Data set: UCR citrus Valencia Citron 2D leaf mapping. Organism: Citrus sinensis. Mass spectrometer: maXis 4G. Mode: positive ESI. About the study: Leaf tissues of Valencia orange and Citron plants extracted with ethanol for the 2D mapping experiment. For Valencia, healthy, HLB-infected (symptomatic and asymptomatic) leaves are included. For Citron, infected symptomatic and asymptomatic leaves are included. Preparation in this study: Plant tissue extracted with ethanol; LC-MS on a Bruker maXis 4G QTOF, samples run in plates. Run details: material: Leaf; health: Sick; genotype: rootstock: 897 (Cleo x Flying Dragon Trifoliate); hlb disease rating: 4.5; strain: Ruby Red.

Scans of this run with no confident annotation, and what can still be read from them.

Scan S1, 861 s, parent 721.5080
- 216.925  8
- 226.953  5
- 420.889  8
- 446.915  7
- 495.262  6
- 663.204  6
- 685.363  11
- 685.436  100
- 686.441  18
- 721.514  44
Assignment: Tentative composition C44H70N2O4P+. This ion alone may not settle the call. Much of the strong signal is not assigned to this ion.

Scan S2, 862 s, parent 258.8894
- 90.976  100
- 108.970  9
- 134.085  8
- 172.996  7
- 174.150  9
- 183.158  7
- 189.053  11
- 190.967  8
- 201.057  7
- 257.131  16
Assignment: Probably not a sample metabolite as such: salt cluster ion, CH5O4Cl2Na3K+. This scan alone may not settle the call.

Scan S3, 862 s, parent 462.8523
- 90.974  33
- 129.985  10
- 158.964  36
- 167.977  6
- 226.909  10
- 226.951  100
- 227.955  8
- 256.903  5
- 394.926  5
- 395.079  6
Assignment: Likely inorganic or metal-containing ion.

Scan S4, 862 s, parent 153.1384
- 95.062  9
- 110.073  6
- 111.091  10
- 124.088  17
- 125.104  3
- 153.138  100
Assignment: Composition C9H17N2+; not identified further.

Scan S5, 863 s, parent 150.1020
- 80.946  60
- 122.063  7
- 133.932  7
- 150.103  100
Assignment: Tentative composition C8H12N3+.

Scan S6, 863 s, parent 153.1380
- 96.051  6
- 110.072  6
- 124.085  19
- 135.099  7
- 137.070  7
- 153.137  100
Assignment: Tentative composition C9H17N2+. This scan alone may not settle the call.

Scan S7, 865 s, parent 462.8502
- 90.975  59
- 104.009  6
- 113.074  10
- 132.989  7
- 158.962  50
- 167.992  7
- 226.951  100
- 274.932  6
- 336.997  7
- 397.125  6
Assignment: Likely inorganic or metal-containing ion.

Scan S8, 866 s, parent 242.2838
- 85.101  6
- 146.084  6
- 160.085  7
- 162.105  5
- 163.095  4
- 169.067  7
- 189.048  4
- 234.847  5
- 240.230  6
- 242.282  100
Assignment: Tentative composition C16H36N+.

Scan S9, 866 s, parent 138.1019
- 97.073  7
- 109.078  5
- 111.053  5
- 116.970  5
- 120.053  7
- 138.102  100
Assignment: Tentative composition C7H12N3+. This scan alone may not settle the call.

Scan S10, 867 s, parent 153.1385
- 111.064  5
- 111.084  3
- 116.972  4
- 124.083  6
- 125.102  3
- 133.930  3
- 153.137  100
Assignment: Tentative composition C9H17N2+.

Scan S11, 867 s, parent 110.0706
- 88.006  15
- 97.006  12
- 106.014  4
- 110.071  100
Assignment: Ion C5H8N3+, likely [M+H]+ of C5H7N3; structure open.

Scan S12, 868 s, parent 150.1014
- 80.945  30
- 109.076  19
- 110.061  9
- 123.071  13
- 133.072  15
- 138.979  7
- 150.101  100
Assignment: Composition C8H12N3+; not identified further. This scan alone may not settle the call.

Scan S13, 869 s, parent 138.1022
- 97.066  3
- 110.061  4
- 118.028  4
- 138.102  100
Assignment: Tentative composition C7H12N3+.

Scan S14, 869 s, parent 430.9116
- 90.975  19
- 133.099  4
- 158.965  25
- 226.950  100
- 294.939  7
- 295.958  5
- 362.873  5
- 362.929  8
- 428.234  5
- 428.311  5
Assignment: Likely inorganic or metal-containing ion.

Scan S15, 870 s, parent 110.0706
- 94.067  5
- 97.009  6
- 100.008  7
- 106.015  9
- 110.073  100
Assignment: Composition C5H8N3+; not identified further. This scan alone may not settle the call.
